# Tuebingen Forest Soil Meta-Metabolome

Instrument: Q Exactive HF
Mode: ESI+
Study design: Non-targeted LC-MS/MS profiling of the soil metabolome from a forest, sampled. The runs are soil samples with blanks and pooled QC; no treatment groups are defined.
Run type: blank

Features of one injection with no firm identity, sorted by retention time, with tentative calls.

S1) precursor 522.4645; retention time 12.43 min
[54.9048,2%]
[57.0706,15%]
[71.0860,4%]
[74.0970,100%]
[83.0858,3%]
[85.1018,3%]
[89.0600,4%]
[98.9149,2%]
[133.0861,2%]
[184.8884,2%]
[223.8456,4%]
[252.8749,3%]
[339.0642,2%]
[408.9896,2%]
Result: Ranked ion formulas (unconfirmed): C29H65NO4P+ (score 0.78, explains 56%). Low-mass fragments fit 74.0970 C4H12N+.

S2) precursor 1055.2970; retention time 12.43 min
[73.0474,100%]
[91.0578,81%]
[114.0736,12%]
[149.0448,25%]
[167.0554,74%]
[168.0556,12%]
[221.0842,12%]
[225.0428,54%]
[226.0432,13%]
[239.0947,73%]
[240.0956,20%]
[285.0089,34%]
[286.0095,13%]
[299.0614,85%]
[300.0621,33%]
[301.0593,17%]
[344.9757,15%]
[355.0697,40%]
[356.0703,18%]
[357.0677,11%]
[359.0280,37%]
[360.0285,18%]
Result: Likely siloxane background ion. (p = 0.95)

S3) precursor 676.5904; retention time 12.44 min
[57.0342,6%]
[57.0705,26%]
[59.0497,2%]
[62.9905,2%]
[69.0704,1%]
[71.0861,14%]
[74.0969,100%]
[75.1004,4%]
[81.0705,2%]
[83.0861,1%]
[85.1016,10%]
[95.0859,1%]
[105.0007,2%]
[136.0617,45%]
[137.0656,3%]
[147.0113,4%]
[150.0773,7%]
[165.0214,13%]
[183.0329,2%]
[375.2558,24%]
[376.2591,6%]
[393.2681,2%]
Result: Low-mass fragments fit 74.0969 C4H12N+, 71.0861 C5H11+, 57.0705 C4H9+.

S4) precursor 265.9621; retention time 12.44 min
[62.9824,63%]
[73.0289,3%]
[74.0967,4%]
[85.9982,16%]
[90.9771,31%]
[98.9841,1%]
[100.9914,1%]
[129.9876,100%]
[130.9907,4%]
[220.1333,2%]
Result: Likely inorganic or metal-containing ion. (p = 0.80)

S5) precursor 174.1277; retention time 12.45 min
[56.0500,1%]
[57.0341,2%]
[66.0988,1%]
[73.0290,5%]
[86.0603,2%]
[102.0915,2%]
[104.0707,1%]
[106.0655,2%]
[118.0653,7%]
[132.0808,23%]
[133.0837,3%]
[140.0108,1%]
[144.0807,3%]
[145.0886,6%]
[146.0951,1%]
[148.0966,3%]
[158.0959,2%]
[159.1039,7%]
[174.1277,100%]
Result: [M+H]+ of C12H15N; a weak lead is 2,2,4-Trimethyl-1,2-dihydroquinoline, CC1=CC(C)(C)Nc2ccccc21 or something close to it. This scan alone may not settle the call. (p = 0.60).
Candidates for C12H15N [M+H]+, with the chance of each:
  2,2,4-Trimethyl-1,2-dihydroquinoline, CC1=CC(C)(C)Nc2ccccc21, p=39%
  3-ethyl-2,3-dihydro-1H-1-benzazepine, CCC1C=Cc2ccccc2NC1, p=3%
  none of these, p=58%

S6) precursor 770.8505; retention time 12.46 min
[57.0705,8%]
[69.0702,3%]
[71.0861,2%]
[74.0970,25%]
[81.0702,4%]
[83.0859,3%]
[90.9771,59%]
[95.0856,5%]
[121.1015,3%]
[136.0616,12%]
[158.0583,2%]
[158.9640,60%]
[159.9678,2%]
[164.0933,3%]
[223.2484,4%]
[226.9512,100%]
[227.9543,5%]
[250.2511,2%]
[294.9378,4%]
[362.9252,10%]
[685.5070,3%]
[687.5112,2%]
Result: Low-mass fragments fit 95.0856 C7H11+, 74.0970 C4H12N+, 57.0705 C4H9+.

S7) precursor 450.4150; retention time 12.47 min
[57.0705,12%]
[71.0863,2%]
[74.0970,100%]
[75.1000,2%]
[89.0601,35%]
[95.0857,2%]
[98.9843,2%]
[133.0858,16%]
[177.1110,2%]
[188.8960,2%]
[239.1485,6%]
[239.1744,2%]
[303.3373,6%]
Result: Tentative composition C25H56NO5+. (p = 0.66)

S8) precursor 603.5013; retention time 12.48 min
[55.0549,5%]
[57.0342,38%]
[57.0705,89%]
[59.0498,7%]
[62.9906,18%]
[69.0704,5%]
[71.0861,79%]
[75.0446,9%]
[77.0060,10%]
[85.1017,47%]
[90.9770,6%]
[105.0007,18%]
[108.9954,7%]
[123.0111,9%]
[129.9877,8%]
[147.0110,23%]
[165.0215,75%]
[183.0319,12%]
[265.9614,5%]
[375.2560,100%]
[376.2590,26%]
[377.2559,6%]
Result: Low-mass fragments fit 85.1017 C6H13+, 71.0861 C5H11+, 57.0705 C4H9+.

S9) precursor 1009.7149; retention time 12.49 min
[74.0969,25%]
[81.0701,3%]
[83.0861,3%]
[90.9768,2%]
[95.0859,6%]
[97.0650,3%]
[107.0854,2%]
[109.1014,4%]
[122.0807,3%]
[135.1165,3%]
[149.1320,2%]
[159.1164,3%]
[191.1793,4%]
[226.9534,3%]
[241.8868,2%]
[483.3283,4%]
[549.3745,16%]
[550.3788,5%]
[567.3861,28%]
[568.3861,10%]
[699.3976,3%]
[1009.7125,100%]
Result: Low-mass fragments fit 109.1014 C8H13+, 95.0859 C7H11+, 74.0969 C4H12N+.

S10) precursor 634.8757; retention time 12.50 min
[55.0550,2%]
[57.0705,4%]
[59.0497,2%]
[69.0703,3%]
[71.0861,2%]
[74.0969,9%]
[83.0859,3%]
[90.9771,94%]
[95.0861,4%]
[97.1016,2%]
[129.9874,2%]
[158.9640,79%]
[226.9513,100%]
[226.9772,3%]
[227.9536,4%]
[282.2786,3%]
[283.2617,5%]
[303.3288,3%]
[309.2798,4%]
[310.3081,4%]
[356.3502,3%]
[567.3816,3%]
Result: Likely inorganic or metal-containing ion. This scan alone may not settle the call. (p = 0.78)

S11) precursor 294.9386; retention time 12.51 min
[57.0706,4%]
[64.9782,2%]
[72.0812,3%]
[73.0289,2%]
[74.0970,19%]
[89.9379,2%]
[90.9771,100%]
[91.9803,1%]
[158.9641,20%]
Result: Likely inorganic or metal-containing ion. (p = 0.80)

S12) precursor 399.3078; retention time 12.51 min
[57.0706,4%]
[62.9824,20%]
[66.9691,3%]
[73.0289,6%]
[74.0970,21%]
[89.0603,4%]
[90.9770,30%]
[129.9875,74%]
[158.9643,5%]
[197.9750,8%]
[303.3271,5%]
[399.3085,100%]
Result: Low-mass fragments fit 89.0603 C4H9O2+, 74.0970 C4H12N+, 73.0289 C3H5O2+.

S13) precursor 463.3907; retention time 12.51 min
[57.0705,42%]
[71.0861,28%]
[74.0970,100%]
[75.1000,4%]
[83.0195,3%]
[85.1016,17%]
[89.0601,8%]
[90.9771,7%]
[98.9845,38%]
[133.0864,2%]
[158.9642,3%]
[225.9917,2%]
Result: Tentative composition C26H56O4P+. (p = 0.75)

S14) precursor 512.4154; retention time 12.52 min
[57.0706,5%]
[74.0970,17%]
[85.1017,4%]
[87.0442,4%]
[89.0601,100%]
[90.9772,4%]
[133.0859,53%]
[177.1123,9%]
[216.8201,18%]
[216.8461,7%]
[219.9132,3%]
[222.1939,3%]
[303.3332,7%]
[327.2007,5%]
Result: [M+NH4]+ of C26H54O8; a weak lead is Dodecylheptaglycol, CCCCCCCCCCCCOCCOCCOCCOCCOCCOCCOCCO or something close to it. Class: Organooxygen compounds. (p = 0.56).
Candidates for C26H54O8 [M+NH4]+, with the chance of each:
  Dodecylheptaglycol, CCCCCCCCCCCCOCCOCCOCCOCCOCCOCCOCCO, p=56%
  none of these, p=44%

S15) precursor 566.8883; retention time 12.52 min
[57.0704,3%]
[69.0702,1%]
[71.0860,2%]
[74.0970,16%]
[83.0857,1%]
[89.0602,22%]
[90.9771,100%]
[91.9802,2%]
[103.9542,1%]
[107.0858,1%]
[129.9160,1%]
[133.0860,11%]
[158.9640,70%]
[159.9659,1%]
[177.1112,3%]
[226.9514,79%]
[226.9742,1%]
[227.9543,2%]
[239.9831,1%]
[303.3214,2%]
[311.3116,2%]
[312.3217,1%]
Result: Likely inorganic or metal-containing ion. (p = 0.80)

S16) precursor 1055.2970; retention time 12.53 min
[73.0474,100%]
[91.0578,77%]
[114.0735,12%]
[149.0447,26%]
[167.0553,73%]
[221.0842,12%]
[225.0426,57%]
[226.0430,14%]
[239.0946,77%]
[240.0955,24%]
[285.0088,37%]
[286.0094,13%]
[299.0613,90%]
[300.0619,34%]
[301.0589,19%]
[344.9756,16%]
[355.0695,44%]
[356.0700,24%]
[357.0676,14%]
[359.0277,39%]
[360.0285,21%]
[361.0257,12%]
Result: Likely siloxane background ion. (p = 0.95)

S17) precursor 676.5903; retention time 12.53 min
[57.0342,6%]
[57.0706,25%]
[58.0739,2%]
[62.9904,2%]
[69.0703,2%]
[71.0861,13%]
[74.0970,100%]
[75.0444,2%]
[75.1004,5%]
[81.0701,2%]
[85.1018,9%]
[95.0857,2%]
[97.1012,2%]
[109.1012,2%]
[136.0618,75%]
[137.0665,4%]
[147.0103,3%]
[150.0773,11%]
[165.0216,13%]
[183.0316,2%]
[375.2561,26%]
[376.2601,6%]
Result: Low-mass fragments fit 136.0618 C5H6N5+, 74.0970 C4H12N+, 71.0861 C5H11+.

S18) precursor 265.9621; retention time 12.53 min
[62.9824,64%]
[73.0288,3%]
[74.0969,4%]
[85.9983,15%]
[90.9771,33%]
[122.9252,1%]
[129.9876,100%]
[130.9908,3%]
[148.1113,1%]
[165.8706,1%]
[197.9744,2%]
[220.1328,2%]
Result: Likely inorganic or metal-containing ion. (p = 0.80)

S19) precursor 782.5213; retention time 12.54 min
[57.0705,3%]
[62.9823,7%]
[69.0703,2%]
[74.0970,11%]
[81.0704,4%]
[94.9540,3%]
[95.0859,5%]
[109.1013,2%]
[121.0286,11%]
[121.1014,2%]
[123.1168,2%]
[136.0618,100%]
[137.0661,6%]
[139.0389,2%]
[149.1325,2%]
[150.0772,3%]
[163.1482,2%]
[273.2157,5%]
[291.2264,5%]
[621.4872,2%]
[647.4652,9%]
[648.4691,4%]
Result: Low-mass fragments fit 136.0618 C5H6N5+, 95.0859 C7H11+, 74.0970 C4H12N+.

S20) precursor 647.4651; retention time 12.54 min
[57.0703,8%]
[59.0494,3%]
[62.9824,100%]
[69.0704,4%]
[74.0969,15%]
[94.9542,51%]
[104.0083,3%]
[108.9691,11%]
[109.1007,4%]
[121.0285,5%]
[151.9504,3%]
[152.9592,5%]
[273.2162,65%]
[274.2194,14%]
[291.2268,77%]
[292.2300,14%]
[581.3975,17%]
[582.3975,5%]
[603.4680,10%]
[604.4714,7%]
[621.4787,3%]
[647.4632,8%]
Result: Low-mass fragments fit 74.0969 C4H12N+, 57.0703 C4H9+.

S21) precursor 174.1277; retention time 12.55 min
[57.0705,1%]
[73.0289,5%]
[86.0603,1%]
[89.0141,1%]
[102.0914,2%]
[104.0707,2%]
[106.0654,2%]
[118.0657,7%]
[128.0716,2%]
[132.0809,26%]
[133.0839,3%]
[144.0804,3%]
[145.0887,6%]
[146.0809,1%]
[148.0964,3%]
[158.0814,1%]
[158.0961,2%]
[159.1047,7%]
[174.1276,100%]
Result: Likely 2,2,4-Trimethyl-1,2-dihydroquinoline, CC1=CC(C)(C)Nc2ccccc21 (C12H15N, [M+H]+). Class: Quinolines and derivatives. (p = 0.83).
Candidates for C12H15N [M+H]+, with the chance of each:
  2,2,4-Trimethyl-1,2-dihydroquinoline, CC1=CC(C)(C)Nc2ccccc21, p=83%
  none of these, p=17%

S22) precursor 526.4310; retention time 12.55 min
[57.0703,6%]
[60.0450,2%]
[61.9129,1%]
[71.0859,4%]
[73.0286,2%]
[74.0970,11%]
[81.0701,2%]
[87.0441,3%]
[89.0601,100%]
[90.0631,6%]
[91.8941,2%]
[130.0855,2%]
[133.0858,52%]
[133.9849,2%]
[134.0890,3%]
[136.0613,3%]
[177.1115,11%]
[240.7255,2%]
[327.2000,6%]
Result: Tentative composition C27H60NO8+. Class: Organooxygen compounds. (p = 0.62).
Candidates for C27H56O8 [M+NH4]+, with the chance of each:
  CCCCCCCCCCCCCOCCOCCOCCOCCOCCOCCOCCO, p=24%
  CC(C)CCCCCCCCCCOCCOCCOCCOCCOCCOCCOCCO, p=3%
  CCCCCCCCCCCC(C)OCCOCCOCCOCCOCCOCCOCCO (in silico), p=3%
  none of these, p=70%
